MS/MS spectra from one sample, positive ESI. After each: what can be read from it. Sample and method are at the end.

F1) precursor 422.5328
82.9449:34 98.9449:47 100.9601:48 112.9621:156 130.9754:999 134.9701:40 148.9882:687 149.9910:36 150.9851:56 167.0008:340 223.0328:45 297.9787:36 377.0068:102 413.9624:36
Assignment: Likely inorganic or metal-containing ion. Confidence 0.80. Eluted at 0.0 min.

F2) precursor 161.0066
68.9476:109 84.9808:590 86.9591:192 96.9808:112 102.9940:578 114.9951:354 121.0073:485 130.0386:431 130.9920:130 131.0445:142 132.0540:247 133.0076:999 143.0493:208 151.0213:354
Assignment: Likely inorganic or metal-containing ion. A better scan would help confirm this. Confidence 0.69. Eluted at 0.2 min.

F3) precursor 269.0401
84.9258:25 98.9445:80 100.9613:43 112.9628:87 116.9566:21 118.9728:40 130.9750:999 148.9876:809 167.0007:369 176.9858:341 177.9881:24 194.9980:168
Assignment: Likely inorganic or metal-containing ion. Confidence 0.80. Eluted at 0.2 min.

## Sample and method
Instrument: impact HD
This injection: run type: pooled QC
Study: Human Skin Microbiome Isolates
Keywords: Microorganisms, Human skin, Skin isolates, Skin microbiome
